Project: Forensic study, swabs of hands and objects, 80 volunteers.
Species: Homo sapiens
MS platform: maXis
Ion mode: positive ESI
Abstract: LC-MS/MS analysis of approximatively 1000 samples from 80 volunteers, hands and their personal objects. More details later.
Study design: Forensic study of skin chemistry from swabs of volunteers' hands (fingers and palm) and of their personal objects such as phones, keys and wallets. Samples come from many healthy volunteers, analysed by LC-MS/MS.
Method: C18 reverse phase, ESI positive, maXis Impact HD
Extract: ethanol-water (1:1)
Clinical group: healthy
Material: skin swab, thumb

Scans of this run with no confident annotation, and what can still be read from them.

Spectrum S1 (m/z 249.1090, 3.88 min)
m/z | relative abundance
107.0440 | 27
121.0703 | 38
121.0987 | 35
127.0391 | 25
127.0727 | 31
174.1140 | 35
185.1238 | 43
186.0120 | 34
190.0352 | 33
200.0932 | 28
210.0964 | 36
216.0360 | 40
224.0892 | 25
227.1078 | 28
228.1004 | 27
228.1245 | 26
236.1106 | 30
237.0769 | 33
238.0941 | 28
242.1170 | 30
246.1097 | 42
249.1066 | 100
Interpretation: Precursor loses C3H9N to 190.0352. Small ions: 127.0391 C6H7O3+. Formula: undetermined. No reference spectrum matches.

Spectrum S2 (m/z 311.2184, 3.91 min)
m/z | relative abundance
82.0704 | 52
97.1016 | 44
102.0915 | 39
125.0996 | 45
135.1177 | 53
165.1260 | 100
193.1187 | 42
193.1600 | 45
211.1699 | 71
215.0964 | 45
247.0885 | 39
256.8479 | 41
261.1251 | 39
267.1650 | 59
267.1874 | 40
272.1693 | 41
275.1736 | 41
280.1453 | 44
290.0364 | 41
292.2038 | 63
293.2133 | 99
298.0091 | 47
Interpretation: Ion formula probably C18H31O4+. This scan alone may not settle the call. Much of the strong signal is not assigned to this ion.

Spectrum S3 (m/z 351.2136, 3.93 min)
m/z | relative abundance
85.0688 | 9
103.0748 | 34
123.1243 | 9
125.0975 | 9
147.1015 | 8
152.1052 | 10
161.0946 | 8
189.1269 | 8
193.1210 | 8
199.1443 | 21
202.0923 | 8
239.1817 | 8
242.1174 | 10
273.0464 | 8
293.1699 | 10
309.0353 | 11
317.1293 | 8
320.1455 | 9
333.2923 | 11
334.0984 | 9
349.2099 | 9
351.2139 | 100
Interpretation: Ion formula probably C18H32NaO5+. This ion alone may not settle the call.

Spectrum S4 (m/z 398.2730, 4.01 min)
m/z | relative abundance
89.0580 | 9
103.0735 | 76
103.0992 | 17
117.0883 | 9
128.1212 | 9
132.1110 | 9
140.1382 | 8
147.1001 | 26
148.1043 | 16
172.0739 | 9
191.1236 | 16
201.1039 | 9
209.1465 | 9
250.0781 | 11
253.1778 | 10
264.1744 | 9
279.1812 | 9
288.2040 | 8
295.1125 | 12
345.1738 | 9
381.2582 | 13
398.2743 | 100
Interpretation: Formula: undetermined. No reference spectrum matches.

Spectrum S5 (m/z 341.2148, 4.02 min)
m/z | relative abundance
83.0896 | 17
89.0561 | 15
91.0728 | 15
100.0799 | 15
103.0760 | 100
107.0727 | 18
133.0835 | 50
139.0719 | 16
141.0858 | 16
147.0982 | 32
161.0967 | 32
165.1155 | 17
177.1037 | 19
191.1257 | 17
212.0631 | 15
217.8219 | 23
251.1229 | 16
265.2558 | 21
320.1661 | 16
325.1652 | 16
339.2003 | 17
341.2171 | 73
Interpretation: Ion formula C15H33O8+; adduct and structure open. This scan alone may not settle the call. Much of the strong signal is not assigned to this ion.

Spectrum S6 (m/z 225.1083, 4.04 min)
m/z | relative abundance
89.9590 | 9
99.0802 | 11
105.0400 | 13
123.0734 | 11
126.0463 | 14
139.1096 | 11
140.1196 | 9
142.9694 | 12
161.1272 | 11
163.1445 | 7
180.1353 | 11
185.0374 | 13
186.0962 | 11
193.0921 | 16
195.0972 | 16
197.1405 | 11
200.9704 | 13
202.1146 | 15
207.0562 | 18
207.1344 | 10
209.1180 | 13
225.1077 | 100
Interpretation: Ion formula probably C10H18NaO4+. This ion alone may not settle the call. Much of the strong signal is not assigned to this ion.

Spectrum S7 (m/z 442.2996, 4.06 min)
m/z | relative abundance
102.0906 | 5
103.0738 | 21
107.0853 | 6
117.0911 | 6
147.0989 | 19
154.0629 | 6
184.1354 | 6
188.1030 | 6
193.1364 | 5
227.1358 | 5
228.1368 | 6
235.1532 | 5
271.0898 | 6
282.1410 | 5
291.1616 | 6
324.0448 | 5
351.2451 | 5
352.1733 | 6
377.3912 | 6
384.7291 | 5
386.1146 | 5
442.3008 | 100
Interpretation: Small ions: 117.0911 C6H13O2+, 107.0853 C8H11+. Formula: undetermined. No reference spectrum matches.

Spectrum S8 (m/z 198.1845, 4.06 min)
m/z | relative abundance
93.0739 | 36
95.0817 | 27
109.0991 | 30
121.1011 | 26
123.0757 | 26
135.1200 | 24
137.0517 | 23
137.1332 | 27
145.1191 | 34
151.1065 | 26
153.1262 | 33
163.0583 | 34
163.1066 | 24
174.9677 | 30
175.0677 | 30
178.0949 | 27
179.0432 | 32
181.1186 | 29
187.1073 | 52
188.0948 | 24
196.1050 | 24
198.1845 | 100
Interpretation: Ion formula probably C12H24NO+. Much of the strong signal is not assigned to this ion.

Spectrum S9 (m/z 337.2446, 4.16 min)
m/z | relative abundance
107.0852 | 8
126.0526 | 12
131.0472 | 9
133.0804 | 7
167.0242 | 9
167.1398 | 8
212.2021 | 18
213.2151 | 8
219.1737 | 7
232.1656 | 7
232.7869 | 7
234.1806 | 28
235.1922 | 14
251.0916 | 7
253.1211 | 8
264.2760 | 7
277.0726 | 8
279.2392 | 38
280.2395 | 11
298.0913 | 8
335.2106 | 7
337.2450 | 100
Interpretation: Ion formula C17H34N2NaO3+; adduct and structure open. This ion alone may not settle the call.

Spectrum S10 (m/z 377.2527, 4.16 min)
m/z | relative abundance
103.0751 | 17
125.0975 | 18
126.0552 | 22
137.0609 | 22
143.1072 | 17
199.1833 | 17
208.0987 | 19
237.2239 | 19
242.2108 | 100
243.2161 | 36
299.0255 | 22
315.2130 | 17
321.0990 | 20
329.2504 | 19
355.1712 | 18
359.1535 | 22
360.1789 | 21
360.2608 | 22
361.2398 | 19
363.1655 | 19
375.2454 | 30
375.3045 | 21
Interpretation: Precursor loses CH4S to 329.2504. Small ions: 143.1072 C8H15O2+, 126.0552 C6H8NO2+. Formula: undetermined. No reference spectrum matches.

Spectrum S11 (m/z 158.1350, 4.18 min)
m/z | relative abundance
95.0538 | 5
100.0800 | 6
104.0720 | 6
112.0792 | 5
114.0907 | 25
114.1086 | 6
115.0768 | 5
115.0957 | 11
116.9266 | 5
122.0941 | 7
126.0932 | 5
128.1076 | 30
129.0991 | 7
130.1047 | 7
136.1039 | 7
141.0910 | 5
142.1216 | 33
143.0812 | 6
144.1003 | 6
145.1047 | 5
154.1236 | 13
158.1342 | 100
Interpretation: Precursor loses C2H4 to 130.1047. Formula: undetermined. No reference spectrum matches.

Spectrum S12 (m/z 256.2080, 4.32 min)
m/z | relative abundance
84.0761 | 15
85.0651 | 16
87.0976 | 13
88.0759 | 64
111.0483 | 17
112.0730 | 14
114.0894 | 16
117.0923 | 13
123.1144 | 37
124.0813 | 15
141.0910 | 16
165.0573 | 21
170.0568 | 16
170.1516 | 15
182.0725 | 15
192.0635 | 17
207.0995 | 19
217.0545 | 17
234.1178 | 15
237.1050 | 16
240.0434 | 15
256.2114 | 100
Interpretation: Formula: undetermined. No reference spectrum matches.

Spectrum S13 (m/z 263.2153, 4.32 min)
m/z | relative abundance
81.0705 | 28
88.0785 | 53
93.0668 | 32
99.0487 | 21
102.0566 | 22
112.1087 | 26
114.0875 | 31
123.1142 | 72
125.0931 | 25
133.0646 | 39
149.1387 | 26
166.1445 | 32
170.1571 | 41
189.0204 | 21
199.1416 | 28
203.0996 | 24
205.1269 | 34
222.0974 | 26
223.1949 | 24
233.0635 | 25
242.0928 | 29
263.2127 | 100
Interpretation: Formula: undetermined. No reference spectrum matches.

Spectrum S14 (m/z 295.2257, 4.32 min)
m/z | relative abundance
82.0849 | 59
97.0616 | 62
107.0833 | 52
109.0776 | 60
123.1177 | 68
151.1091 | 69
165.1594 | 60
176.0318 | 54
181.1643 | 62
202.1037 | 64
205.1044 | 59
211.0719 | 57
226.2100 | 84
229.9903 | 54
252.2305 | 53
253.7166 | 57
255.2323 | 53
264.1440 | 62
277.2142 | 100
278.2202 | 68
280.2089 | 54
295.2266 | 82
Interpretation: Ion formula C18H31O3+; adduct and structure open. Much of the strong signal is not assigned to this ion.

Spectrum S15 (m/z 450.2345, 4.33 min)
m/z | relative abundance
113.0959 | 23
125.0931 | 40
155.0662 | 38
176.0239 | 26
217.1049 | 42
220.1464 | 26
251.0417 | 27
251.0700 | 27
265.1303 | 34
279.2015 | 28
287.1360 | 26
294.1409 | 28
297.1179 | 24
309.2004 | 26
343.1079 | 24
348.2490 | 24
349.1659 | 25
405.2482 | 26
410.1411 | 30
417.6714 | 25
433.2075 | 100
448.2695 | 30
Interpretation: Precursor loses NH3 to 433.2075. Candidate ion formulas, none certain: C24H33N3NaO4+ 0.15. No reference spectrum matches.

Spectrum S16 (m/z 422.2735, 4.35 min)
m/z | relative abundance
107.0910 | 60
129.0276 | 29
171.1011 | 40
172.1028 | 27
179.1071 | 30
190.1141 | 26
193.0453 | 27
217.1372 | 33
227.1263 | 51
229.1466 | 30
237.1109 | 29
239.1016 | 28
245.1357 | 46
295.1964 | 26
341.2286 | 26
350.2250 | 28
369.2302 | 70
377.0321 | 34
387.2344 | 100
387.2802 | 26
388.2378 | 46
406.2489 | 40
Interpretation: Ion formula C20H40NO8+; adduct and structure open. This ion alone may not settle the call. Much of the strong signal is not assigned to this ion.

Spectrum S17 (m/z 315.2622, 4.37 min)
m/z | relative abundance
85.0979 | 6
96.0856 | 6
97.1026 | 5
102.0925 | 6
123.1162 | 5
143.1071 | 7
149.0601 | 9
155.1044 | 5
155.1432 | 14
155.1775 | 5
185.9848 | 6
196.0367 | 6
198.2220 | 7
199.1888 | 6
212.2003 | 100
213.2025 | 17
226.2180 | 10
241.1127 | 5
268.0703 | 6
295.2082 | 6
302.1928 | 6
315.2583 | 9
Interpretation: Small ions: 155.1432 C10H19O+, 123.1162 C9H15+. Candidate ion formulas, none certain: C17H35N2O3+ 0.28. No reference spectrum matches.

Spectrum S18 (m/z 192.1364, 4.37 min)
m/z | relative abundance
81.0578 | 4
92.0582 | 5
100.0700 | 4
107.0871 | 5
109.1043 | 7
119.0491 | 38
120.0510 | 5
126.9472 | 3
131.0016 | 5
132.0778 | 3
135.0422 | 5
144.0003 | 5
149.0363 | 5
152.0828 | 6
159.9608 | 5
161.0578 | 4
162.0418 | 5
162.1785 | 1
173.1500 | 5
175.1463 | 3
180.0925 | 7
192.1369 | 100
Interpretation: Ion formula C12H18NO+; adduct and structure open. This scan alone may not settle the call.

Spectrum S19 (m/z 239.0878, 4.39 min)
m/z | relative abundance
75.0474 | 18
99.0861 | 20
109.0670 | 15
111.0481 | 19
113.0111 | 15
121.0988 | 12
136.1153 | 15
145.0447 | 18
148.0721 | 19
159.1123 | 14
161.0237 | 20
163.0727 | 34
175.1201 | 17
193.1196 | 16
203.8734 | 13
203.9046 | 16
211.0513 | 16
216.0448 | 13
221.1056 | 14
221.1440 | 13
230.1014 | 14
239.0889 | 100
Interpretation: Ion formula probably C10H16NaO5+. This ion alone may not settle the call. Much of the strong signal is not assigned to this ion.

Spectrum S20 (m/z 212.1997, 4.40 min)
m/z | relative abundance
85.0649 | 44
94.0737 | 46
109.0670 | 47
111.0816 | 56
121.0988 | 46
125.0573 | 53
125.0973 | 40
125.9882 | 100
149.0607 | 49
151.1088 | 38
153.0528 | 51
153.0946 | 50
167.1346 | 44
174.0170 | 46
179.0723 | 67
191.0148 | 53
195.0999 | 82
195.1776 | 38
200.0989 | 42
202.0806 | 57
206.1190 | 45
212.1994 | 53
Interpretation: Ion formula probably C13H26NO+. Much of the strong signal is not assigned to this ion.

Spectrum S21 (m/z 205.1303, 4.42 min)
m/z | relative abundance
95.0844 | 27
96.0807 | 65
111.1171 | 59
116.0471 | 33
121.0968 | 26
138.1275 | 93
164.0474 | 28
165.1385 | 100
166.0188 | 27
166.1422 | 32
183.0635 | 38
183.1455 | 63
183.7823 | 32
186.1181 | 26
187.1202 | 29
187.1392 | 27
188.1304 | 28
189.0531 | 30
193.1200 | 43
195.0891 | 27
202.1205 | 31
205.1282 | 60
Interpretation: Precursor loses H2O to 187.1202. Small ions: 165.1385 C10H17N2+, 138.1275 C9H16N+, 111.1171 C8H15+, 96.0807 C6H10N+. Formula: undetermined. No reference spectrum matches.

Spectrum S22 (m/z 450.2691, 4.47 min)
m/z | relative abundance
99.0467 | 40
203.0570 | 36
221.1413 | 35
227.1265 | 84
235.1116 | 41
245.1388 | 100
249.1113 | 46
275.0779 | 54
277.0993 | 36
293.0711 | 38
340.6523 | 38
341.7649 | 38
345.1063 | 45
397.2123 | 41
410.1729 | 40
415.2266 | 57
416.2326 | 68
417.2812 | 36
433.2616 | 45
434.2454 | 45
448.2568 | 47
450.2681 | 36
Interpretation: Ion formula C21H40NO9+; adduct and structure open. This scan alone may not settle the call.
